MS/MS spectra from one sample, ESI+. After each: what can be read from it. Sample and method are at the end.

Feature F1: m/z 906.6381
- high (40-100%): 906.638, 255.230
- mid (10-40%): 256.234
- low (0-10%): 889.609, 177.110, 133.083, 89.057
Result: [2M+NH4]+ of C31H40O2; a weak lead is Menaquinone-4, CC(C)=CCCC(C)=CCCC(C)=CCCC(C)=CCC1=C(C)C(=O)c2ccccc2C1=O or something close to it. This ion alone may not settle the call. RT 6.8 min.
Fragment ions: m/z 255.230 C16H31O2+; m/z 906.638 C62H84NO4+ precursor

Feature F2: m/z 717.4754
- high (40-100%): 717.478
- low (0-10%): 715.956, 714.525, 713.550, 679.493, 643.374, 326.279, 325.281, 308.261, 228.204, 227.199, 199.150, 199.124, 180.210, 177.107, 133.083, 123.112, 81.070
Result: Tentative composition C38H69O12+. A better scan would help confirm this. RT 6.7 min.

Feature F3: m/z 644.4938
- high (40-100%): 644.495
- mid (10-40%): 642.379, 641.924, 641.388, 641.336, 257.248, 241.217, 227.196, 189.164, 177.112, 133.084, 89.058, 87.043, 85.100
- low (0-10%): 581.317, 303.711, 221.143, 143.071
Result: Ion C32H70NO11+, likely [M+NH4]+ of C32H66O11; structure open. RT 6.5 min.

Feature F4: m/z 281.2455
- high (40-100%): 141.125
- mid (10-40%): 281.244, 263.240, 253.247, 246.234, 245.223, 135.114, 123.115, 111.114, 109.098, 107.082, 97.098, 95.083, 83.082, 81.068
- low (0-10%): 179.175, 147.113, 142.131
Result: The ion is C18H33O2+. A better scan would help confirm this. Some main peaks are unassigned, so the spectrum may be mixed. RT 6.6 min.

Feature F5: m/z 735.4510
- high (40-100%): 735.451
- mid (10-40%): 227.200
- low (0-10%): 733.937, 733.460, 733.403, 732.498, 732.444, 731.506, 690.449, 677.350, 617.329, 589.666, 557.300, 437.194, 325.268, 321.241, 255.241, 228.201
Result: Tentative composition C35H68NaO14+. This ion alone may not settle the call. RT 6.6 min.

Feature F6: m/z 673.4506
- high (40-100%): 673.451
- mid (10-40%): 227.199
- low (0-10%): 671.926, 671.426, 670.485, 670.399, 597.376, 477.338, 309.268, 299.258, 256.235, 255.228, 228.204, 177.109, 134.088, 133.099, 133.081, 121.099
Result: Tentative composition C36H65O11+. A better scan would help confirm this. RT 6.7 min.

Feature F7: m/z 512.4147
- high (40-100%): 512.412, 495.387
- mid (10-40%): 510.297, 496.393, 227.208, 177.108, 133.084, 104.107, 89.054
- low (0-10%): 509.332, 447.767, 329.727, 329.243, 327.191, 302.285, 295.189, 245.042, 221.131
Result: The ion is C26H58NO8+. A better scan would help confirm this. RT 6.6 min.

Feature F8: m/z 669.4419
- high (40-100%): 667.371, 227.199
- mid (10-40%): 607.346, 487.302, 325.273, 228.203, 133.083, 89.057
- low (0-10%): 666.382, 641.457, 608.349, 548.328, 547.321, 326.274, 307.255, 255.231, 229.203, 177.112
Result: Ion C33H65O13+, likely [M+H]+ of C33H64O13; structure open. RT 6.7 min.

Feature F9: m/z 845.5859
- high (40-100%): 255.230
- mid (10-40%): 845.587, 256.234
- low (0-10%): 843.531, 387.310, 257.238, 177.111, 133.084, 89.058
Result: Tentative composition C42H85O16+. This ion alone may not settle the call. RT 6.8 min.
Fragment ions: m/z 255.230 C16H31O2+; m/z 845.587 C42H85O16+ precursor

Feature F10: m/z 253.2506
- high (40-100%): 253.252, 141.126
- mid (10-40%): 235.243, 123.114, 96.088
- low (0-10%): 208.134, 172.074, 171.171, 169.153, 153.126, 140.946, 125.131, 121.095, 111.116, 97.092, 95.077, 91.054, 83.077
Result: The ion is C17H33O+. A better scan would help confirm this. RT 6.6 min.

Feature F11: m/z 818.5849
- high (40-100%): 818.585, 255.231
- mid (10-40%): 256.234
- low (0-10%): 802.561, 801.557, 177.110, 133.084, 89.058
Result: Likely CCCCCCCCCCCCCC(=O)OCCOCCOCCOCCOCCOCCOCCOCCOCCOCCOCCOCCOCCO or a close isomer (C40H80O15, [M+NH4]+). Likely class: Fatty Acyls. RT 6.8 min.
Fragment ions: m/z 255.231 C16H31O2+; m/z 801.557 C40H81O15+; m/z 818.585 C40H84NO15+ precursor
Structure candidates for C40H80O15 [M+NH4]+, most likely first: CCCCCCCCCCCCCC(=O)OCCOCCOCCOCCOCCOCCOCCOCCOCCOCCOCCOCCOCCO (0.78); other (0.22)

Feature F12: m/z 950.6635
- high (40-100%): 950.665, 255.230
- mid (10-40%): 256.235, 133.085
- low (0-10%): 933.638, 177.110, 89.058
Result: Likely CCCCCCCCCCCCCC(=O)OCCOCCOCCOCCOCCOCCOCCOCCOCCOCCOCCOCCOCCOCCOCCOCCO or a close isomer (C46H92O18, [M+NH4]+). Likely class: Fatty Acyls. RT 6.8 min.
Fragment ions: m/z 255.230 C16H31O2+; m/z 950.665 C46H96NO18+ precursor
Structure candidates for C46H92O18 [M+NH4]+, most likely first: CCCCCCCCCCCCCC(=O)OCCOCCOCCOCCOCCOCCOCCOCCOCCOCCOCCOCCOCCOCCOCCOCCO (0.74); other (0.26)

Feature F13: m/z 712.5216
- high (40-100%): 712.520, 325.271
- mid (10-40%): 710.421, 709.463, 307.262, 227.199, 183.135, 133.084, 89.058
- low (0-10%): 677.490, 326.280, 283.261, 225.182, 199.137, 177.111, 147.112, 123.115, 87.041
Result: Ion C36H74NO12+, likely [M+NH4]+ of C36H70O12; structure open. A better scan would help confirm this. RT 6.7 min.
Fragment ions: m/z 227.199 C14H27O2+; m/z 283.261 C18H35O2+; m/z 307.262 C20H35O2+; m/z 325.271 C20H37O3+; m/z 712.520 C36H74NO12+ precursor

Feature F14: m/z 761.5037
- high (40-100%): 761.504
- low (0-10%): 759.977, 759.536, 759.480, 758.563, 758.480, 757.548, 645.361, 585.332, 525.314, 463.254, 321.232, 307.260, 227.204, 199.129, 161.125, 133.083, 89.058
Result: Tentative composition C40H73O13+. A better scan would help confirm this. RT 6.7 min.

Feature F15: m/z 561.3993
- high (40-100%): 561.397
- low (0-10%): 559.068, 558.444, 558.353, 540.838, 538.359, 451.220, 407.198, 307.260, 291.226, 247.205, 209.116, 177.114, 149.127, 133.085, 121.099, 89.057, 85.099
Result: Tentative composition C28H58NaO9+. A better scan would help confirm this. RT 6.6 min.

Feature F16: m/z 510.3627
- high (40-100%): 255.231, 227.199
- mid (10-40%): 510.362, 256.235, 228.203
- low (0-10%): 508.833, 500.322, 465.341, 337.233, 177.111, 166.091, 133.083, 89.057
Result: Tentative composition C25H52NO9+. RT 6.8 min.
Fragment ions: m/z 227.199 C14H27O2+; m/z 255.231 C16H31O2+; m/z 510.362 C25H52NO9+ precursor
Structure candidates for C25H48O9 [M+NH4]+, most likely first: CCCCCCCCCCCC(=O)OCCOCCOCCOCCOCCOCC(=O)OC (0.42); CCCCCCCCCCCC(=O)OCCOCCOCCOCCOCCOCCC(=O)O (0.12); other (0.46)

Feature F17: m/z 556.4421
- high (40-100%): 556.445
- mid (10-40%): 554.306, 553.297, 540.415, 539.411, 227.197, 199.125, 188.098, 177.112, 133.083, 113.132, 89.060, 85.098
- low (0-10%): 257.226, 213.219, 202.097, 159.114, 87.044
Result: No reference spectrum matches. No formula scored well. Fragments with one fitting formula: 113.132 C8H17+, 89.060 C4H9O2+, 87.044 C4H7O2+. Often a marker: 89.060 (polyethylene glycol unit); isomers are possible. RT 6.6 min.

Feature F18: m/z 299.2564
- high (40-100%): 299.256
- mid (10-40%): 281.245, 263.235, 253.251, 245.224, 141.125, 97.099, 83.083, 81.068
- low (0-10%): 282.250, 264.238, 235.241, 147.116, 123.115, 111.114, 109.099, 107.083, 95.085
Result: The ion is C18H35O3+. A better scan would help confirm this. RT 6.6 min.

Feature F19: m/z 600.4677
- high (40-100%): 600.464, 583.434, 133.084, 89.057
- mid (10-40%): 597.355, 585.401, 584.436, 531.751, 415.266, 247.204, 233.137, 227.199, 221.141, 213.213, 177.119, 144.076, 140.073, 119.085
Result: The ion is C30H66NO10+. A better scan would help confirm this. RT 6.6 min.

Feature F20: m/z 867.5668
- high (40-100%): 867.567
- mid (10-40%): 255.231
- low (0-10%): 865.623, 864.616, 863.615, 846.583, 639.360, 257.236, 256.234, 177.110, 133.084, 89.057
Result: Tentative composition C42H84NaO16+. This ion alone may not settle the call. RT 6.8 min.

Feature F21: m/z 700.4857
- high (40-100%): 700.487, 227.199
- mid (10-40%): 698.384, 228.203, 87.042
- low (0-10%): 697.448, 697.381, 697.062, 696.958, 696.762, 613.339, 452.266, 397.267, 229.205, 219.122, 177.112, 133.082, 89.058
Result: [M+NH4]+ of C34H66O13; a weak lead is CCCCCCCCCCCC(=O)OCCOCCOCCOCCOCCOCCOCCOCCOCCOCCOC(C)=O or something close to it. A better scan would help confirm this. RT 6.7 min.
Fragment ions: m/z 227.199 C14H27O2+; m/z 700.487 C34H70NO13+ precursor
Structure candidates for C34H66O13 [M+NH4]+, most likely first: CCCCCCCCCCCC(=O)OCCOCCOCCOCCOCCOCCOCCOCCOCCOCCOC(C)=O (0.69); CCCCCCCCCCCC(=O)OCCOCCOCCOCCOCCOCCOCCOCCOCCOCCC(=O)OC (0.03); other (0.28)

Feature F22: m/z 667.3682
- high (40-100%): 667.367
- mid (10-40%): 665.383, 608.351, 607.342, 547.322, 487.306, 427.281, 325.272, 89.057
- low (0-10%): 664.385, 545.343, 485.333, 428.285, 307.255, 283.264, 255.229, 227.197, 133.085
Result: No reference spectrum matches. No formula scored well. Mass differences fit C6H12O6 to 487.306. RT 6.7 min.

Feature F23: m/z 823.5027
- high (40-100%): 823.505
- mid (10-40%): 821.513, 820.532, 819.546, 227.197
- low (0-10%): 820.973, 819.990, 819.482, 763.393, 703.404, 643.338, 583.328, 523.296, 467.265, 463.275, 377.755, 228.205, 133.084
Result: The ion is C39H76NaO16+. This ion alone may not settle the call. RT 6.6 min.

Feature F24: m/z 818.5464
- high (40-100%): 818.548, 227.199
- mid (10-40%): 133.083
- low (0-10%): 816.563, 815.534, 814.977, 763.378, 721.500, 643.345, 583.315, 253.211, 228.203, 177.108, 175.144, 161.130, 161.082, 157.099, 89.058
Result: Ion C39H80NO16+, likely [M+NH4]+ of C39H76O16; structure open. A better scan would help confirm this. RT 6.6 min.
Fragment ions: m/z 227.199 C14H27O2+; m/z 818.548 C39H80NO16+ precursor
Structure candidates for C39H76O16 [M+NH4]+, most likely first: CCCCCCCCCCCC(=O)OCCOCCOCCOCCOCCOCCOCCOCCOCCOCCOCCOCCOCC(=O)OC (0.30); CCCCCCCCCCCC(=O)OCCOCCOCCOCCOCCOCCOCCOCCOCCOCCOCCOCCOCCC(=O)O (0.18); other (0.52)

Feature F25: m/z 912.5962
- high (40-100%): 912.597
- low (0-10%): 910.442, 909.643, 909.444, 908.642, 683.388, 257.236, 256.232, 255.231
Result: Tentative composition C49H87NO12P+. A better scan would help confirm this. RT 6.8 min.
Fragment ions: m/z 255.231 C16H31O2+; m/z 683.388 C36H60O10P+; m/z 912.597 C49H87NO12P+ precursor

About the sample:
Species: Homo sapiens
Mass spectrometer: maXis
Study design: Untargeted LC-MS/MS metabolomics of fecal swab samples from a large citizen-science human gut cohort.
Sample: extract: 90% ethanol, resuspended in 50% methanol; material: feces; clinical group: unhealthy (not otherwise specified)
Dataset: AmericanGut3K dataset
